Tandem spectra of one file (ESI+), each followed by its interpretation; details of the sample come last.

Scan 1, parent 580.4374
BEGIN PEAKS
(184.073 999) C5H15NO4P+
(104.108 344)
(205.207 102)
(125.025 93)
(185.107 85)
(185.076 84)
(563.572 77)
(258.118 72)
(255.124 70)
(279.216 70)
(227.119 69)
(240.093 69)
(391.197 69)
(321.322 68)
(237.103 66)
(245.109 65)
(142.117 64)
(195.132 64)
END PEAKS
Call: Likely formula C30H62NO7P ([M+H]+, ion C30H63NO7P+). This scan alone may not settle the call. Retention 531 s.

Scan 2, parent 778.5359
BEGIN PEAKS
(184.074 999) C5H15NO4P+
(722.476 185) C40H69NO8P+ loss of C4H8
(778.535 165) C44H77NO8P+ precursor
(721.464 161) C40H68NO8P+•
(185.080 147)
(146.979 135)
(775.588 125)
(597.493 116)
(141.067 105) C4H14O3P+
(225.077 99)
(634.583 99)
(776.583 99)
(345.882 95)
(722.563 95)
(307.199 91)
(417.336 86) C27H45O3+
(776.546 86)
(398.310 83)
END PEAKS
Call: Probably PC 36:6, C44H76NO8P, as [M+H]+. Retention 535 s.

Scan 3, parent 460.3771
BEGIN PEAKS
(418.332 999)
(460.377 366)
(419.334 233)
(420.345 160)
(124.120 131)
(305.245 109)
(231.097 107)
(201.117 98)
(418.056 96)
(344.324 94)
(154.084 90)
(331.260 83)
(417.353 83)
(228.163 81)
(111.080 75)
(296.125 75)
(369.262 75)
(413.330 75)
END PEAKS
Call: Best ion formula, uncertain: C27H51NNaO3+. This ion alone may not settle the call. Retention 553 s.

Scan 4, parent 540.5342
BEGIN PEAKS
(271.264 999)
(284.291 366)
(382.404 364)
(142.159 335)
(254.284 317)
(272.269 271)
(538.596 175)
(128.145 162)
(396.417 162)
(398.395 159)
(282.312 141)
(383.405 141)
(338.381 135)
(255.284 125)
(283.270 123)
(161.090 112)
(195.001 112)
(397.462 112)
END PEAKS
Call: Best ion formula, uncertain: C34H70NO3+. Retention 555 s.

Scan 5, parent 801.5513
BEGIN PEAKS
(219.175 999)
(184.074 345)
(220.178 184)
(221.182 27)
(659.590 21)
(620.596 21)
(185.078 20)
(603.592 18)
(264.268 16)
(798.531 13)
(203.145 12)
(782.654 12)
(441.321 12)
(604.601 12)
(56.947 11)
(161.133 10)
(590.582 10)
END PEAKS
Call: No confident formula. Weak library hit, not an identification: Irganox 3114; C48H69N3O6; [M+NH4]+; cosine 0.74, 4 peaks. Retention 565 s.

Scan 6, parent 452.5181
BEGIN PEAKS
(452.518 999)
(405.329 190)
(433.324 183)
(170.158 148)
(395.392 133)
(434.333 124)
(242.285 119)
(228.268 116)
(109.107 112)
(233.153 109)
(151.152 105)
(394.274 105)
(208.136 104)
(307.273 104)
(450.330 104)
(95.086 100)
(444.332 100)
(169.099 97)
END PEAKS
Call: Best ion formula, uncertain: C31H66N+. This scan alone may not settle the call. Much of the strong signal is not assigned to this ion. Retention 571 s.

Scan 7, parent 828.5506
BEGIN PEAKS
(184.074 999) C5H15NO4P+
(828.560 152) C48H79NO8P+ precursor
(185.076 133)
(769.478 90) C45H70O8P+ loss of C3H9N
(519.373 83)
(825.635 81)
(174.146 73)
(293.218 72)
(146.978 69)
(826.626 66)
(260.159 65)
(157.134 64)
(293.099 64)
(536.361 64)
(166.130 62)
(670.632 61)
(466.538 59)
(101.989 58)
END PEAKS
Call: Likely formula C48H78NO8P ([M+H]+, ion C48H79NO8P+). Likely class: Glycerophospholipids. Retention 576 s.

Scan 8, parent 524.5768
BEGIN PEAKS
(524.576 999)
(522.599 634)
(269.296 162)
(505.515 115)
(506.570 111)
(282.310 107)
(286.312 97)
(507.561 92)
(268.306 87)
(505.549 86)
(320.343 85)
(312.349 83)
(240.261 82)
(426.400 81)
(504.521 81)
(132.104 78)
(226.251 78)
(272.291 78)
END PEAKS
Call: Best ion formula, uncertain: C35H74NO+. Retention 584 s.

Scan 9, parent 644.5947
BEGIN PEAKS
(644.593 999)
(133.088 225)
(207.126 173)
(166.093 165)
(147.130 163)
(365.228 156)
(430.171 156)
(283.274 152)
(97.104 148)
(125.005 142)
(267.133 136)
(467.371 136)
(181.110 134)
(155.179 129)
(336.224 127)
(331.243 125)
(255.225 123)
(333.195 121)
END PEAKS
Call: The ion is C40H79NNaO3+. This ion alone may not settle the call. Retention 585 s.

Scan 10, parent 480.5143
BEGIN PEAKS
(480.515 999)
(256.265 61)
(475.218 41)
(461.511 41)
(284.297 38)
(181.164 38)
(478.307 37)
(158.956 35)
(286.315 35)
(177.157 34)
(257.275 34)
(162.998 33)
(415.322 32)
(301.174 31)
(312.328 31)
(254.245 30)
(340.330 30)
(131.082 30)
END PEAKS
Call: Best ion formula, uncertain: C32H66NO+. Retention 591 s.

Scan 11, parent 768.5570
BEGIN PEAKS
(288.195 999) C18H26NO2+
(480.514 664) C32H66NO+
(627.534 270) C41H71O4+ loss of C2H8NO4P
(481.516 216)
(286.181 192) C18H24NO2+
(289.201 188)
(287.184 179) C15H27O5+
(341.304 146) C21H41O3+
(466.533 129) C32H68N+
(628.537 128)
(184.073 127) C5H15NO4P+
(164.006 123)
(630.545 105) C40H72NO4+ loss of C3H7O4P
(498.429 95) C33H56NO2+
(260.169 88)
(401.288 88)
(766.535 82)
(266.157 81)
END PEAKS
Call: Best ion formula, uncertain: C43H79NO8P+. Retention 599 s.

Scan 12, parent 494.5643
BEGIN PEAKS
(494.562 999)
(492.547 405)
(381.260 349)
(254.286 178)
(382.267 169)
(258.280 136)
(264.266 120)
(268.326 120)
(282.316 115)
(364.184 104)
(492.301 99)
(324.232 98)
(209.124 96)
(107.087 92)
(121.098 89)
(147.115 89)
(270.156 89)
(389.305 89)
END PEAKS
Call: Best ion formula, uncertain: C34H72N+. This scan alone may not settle the call. Retention 617 s.

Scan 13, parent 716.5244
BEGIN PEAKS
(184.072 999) C5H15NO4P+
(575.504 654) C37H67O4+ loss of C2H8NO4P
(577.543 326)
(576.505 312)
(264.264 299)
(577.505 285)
(337.276 225) C24H35N+•
(411.005 204)
(714.526 198)
(264.304 193)
(575.614 193)
(713.617 185)
(306.294 182)
(605.547 182)
(311.149 179)
(481.266 179)
(230.987 174)
(240.234 174)
END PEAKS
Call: Best ion formula, uncertain: C39H75NO8P+. Likely class: Glycerophospholipids. Retention 621 s.

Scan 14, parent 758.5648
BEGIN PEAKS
(184.073 999) C5H15NO4P+
(482.529 125) C32H68NO+
(185.076 122)
(320.139 58)
(483.540 53)
(186.080 46)
(481.554 46)
(307.223 43)
(276.167 38)
(714.582 36)
(134.091 35)
(455.385 35)
(481.588 35)
(226.953 34)
(641.570 33)
(98.106 32)
(255.225 32)
(59.989 31)
END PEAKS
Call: Best ion formula, uncertain: C42H81NO8P+. Retention 627 s.

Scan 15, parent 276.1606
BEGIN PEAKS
(175.062 999) C10H9NO2+•
(188.070 230) C11H10NO2+ loss of C5H12O
(274.178 227)
(146.060 166) C9H8NO+ loss of C7H14O2
(189.079 138) C11H11NO2+•
(94.073 128)
(230.122 117)
(129.069 115) C10H9+ loss of C6H13NO3
(205.097 112)
(217.171 112)
(174.058 109)
(194.170 109)
(237.140 109)
(190.087 104) C11H12NO2+ loss of C5H10O
(105.053 102)
(219.147 102)
(231.130 100)
(149.019 94)
END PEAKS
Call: Likely formula C16H21NO3 ([M+H]+, ion C16H22NO3+). Retention 636 s.

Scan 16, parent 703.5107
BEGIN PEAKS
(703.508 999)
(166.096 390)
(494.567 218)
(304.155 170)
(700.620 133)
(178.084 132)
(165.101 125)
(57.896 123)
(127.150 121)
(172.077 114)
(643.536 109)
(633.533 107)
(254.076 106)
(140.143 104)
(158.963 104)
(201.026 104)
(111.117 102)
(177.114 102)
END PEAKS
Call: Best ion formula, uncertain: C40H72NaO8+. This ion alone may not settle the call. Retention 658 s.

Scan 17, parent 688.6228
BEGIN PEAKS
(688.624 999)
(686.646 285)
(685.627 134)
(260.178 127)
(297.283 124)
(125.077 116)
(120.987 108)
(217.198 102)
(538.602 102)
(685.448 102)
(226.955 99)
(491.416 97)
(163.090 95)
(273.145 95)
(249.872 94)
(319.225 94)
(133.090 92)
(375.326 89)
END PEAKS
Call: The ion is C42H83NNaO4+. This ion alone may not settle the call. Retention 727 s.

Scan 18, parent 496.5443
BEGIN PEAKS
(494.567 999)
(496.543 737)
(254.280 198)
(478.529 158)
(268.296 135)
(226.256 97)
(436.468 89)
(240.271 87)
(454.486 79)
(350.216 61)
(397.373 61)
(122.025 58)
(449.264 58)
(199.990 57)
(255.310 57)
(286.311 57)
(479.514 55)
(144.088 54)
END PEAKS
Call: Best ion formula, uncertain: C33H70NO+. Much of the strong signal is not assigned to this ion. Retention 734 s.

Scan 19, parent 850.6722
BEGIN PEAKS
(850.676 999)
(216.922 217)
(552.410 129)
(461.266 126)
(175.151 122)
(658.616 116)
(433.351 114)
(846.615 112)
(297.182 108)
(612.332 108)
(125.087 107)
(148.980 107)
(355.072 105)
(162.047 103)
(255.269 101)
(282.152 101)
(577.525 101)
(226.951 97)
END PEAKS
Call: Best ion formula, uncertain: C48H93NNaO9+. This ion alone may not settle the call. Retention 741 s.

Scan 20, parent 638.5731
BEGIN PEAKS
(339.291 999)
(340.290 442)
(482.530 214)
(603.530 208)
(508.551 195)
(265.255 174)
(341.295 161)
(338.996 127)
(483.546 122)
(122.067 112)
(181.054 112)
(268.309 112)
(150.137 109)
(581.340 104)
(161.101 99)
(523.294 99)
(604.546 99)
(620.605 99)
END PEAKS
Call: Best ion formula, uncertain: C39H76NO5+. Retention 771 s.

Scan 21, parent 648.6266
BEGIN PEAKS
(264.270 999) C18H34N+
(282.273 322)
(139.086 209)
(283.296 113)
(645.557 113)
(646.589 97)
(193.198 86)
(196.874 83)
(646.642 83)
(283.269 81)
(191.027 80)
(398.115 80)
(590.548 79) C38H72NO3+ loss of C4H10
(274.153 78)
(294.945 78)
(646.548 78)
(158.850 77)
(191.178 77) C14H23+
END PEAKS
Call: Probably Cer 42:2;O2, C42H81NO3, as [M+H]+. Retention 782 s.

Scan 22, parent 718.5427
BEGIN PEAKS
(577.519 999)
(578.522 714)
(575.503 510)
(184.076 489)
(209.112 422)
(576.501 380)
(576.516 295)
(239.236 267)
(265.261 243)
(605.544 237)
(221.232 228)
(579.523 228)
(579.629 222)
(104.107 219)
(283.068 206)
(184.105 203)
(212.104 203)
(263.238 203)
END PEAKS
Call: The ion is C39H77NO8P+. This scan alone may not settle the call. Retention 782 s.

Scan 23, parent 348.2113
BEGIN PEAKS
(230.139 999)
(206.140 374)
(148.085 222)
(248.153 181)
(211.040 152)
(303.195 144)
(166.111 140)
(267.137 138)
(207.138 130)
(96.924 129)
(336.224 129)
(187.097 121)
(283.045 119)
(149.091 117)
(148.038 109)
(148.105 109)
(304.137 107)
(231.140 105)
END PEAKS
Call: Fragments with one fitting formula: 149.091 C5H13N2O3+. No confident formula. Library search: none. Retention 783 s.

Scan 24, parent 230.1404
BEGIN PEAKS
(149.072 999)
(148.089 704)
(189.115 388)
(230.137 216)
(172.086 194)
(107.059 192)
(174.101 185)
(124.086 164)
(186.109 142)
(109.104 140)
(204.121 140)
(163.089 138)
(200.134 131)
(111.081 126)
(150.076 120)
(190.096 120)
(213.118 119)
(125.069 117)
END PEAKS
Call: Best ion formula, uncertain: C12H16N5+. The call may need more than this one scan. Much of the strong signal is not assigned to this ion. Retention 786 s.

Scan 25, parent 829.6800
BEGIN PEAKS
(184.074 999) C5H15NO4P+
(226.954 127)
(551.496 114)
(158.964 109)
(283.015 97)
(273.217 76) C14H29N2O3+
(252.273 67)
(216.921 59)
(224.866 59)
(762.773 55)
(265.271 54)
(551.552 53) C35H71N2O2+
(648.670 53)
(360.846 50)
(421.158 50)
(642.594 50) C39H81NO3P+ loss of C8H13NO4
(646.733 50)
(770.544 49)
END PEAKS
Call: Best ion formula, uncertain: C47H94N2O7P+. Retention 789 s.

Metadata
Organism listed for the study: Pseudomonas aeruginosa group
MS platform: maXis
Sample: health: cystic fibrosis; setting: pH 7; material: sputum culture in artificial CF medium
Data set: WinCF pH Experiments
Tags: cystic fibrosis
